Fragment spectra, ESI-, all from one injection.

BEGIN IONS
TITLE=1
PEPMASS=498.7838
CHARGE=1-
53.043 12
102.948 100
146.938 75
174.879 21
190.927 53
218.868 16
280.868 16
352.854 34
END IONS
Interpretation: Likely inorganic or metal-containing ion. (p = 0.80). RT = 1.2 min Energy setting: 40.

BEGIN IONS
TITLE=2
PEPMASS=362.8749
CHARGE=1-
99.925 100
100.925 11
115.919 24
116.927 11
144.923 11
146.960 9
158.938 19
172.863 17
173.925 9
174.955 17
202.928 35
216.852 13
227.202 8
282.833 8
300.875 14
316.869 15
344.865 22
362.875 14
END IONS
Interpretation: Likely inorganic or metal-containing ion. (p = 0.80). RT = 1.2 min Energy setting: 40.

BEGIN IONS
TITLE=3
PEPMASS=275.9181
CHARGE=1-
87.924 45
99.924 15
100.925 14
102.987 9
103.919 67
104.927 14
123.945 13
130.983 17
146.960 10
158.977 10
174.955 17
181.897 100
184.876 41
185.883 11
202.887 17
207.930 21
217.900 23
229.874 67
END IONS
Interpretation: Likely inorganic or metal-containing ion. (p = 0.80) The spectrum may be mixed. RT = 1.2 min Energy setting: 40.

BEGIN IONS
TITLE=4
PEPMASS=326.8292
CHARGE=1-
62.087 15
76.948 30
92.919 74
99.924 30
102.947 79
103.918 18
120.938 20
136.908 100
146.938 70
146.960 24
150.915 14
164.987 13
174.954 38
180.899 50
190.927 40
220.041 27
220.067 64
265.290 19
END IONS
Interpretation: Likely inorganic or metal-containing ion. (p = 0.80) The spectrum may be mixed. RT = 1.2 min Energy setting: 40.

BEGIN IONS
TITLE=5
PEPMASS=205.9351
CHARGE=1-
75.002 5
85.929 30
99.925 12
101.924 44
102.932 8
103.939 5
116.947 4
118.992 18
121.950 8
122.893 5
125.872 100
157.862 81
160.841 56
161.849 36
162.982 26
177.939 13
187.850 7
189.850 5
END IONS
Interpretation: Likely inorganic or metal-containing ion. (p = 0.80). RT = 1.2 min Energy setting: 40.

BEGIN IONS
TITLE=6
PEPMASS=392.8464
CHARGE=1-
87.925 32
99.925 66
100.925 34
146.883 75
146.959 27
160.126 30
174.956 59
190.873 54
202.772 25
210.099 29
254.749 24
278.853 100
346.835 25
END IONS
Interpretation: Likely inorganic or metal-containing ion. (p = 0.80). RT = 1.2 min Energy setting: 40.

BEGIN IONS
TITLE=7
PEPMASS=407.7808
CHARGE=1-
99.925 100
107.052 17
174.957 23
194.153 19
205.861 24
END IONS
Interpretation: Likely inorganic or metal-containing ion. (p = 0.65). RT = 1.2 min Energy setting: 40.

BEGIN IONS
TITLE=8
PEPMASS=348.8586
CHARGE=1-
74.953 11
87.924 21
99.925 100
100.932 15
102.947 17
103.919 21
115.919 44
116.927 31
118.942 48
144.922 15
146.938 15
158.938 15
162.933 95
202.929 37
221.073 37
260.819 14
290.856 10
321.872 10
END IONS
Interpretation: Likely inorganic or metal-containing ion. (p = 0.80). RT = 1.2 min Energy setting: 40.

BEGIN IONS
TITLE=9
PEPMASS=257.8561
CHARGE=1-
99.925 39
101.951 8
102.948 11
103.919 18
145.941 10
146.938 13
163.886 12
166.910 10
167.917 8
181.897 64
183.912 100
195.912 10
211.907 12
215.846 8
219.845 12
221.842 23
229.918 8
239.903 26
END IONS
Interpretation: Likely inorganic or metal-containing ion. (p = 0.80) The spectrum may be mixed. RT = 1.2 min Energy setting: 40.

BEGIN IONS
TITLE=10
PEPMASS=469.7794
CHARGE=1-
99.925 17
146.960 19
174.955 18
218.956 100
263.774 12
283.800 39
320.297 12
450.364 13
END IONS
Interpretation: Likely inorganic or metal-containing ion. (p = 0.65). RT = 1.2 min Energy setting: 40.

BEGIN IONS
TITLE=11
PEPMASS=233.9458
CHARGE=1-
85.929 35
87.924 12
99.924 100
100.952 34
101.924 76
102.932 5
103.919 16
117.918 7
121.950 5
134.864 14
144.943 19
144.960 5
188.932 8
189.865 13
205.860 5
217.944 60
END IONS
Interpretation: Likely inorganic or metal-containing ion. (p = 0.80) The spectrum may be mixed. RT = 1.2 min Energy setting: 40.

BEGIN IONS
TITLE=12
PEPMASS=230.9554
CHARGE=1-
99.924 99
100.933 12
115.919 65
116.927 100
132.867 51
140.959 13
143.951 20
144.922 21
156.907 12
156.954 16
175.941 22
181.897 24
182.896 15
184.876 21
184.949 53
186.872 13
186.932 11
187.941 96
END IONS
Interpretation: Likely inorganic or metal-containing ion. (p = 0.80) The spectrum may be mixed. RT = 1.2 min Energy setting: 40.

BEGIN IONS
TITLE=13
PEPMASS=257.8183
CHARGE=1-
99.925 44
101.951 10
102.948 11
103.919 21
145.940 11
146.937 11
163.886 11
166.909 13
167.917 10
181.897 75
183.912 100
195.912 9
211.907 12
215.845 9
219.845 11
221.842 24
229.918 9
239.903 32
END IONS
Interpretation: Likely inorganic or metal-containing ion. (p = 0.80) The spectrum may be mixed. RT = 1.2 min Energy setting: 40.

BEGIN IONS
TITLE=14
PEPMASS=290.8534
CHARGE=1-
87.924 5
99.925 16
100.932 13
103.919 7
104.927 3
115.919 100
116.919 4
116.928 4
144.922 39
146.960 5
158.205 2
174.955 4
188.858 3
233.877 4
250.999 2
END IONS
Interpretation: Likely inorganic or metal-containing ion. (p = 0.80). RT = 1.2 min Energy setting: 40.

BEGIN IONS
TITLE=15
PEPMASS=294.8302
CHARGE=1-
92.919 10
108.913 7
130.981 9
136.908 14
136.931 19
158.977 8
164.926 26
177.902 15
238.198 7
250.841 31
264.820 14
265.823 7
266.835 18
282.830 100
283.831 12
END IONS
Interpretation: Likely inorganic or metal-containing ion. (p = 0.80) The spectrum may be mixed. RT = 1.2 min Energy setting: 40.

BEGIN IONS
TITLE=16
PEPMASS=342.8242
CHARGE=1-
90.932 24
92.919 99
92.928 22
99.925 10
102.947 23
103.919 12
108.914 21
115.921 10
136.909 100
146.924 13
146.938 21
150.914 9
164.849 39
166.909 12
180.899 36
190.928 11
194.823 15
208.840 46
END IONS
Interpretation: Likely inorganic or metal-containing ion. (p = 0.80). RT = 1.2 min Energy setting: 40.

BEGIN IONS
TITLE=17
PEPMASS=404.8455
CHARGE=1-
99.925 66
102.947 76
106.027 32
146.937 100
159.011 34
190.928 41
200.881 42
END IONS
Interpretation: Likely inorganic or metal-containing ion. (p = 0.80). RT = 1.2 min Energy setting: 40.

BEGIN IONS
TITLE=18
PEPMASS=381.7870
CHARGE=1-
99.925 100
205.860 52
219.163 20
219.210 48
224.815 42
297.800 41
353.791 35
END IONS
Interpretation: Likely inorganic or metal-containing ion. (p = 0.80). RT = 1.2 min Energy setting: 40.

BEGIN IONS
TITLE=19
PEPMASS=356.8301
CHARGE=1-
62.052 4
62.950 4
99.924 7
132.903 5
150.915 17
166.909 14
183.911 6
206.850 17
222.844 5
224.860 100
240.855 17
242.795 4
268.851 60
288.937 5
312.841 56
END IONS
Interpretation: Likely inorganic or metal-containing ion. (p = 0.80). RT = 1.2 min Energy setting: 40.

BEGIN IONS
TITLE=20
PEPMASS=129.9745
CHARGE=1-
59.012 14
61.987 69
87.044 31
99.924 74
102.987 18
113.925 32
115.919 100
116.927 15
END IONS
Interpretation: Likely inorganic or metal-containing ion. (p = 0.80) The spectrum may be mixed. RT = 1.2 min Energy setting: 40.

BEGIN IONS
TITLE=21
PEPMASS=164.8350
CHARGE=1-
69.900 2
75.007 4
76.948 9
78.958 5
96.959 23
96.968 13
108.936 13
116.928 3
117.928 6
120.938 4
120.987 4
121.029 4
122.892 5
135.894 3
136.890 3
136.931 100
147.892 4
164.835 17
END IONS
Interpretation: Likely inorganic or metal-containing ion. (p = 0.80) The spectrum may be mixed. RT = 1.2 min Energy setting: 40.

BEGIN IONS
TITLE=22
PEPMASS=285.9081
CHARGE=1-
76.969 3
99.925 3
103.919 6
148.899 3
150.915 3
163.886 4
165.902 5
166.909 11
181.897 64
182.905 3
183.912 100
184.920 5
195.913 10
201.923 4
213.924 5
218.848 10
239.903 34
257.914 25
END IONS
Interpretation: Likely inorganic or metal-containing ion. (p = 0.80). RT = 1.2 min Energy setting: 40.

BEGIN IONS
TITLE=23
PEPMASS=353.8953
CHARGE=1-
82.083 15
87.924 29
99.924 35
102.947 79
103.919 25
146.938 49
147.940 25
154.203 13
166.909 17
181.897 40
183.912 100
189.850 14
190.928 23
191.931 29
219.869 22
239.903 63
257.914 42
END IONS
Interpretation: Likely inorganic or metal-containing ion. (p = 0.80). RT = 1.2 min Energy setting: 40.

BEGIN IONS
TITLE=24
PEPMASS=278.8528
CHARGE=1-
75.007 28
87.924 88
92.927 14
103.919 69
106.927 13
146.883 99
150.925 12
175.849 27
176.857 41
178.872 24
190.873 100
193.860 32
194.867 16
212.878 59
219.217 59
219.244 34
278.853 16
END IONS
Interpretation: Likely inorganic or metal-containing ion. (p = 0.80). RT = 1.2 min Energy setting: 40.

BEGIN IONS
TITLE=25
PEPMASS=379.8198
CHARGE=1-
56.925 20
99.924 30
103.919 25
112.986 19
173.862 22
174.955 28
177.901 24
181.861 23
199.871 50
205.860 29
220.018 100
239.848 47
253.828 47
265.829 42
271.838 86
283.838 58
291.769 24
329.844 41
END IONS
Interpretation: Likely inorganic or metal-containing ion. (p = 0.65) The spectrum may be mixed. RT = 1.2 min Energy setting: 40.

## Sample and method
Organism or sample type: Edwardsiella tarda
Acquired on: Agilent 6470A
Preparation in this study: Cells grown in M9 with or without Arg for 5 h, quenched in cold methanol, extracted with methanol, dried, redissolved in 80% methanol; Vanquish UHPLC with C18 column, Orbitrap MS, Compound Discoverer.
Medium: M9 minimal medium
Time: 5 h
Treatment: exogenous L-arginine
Strain: ATCC 15947
Material: Bacterial cells
Title: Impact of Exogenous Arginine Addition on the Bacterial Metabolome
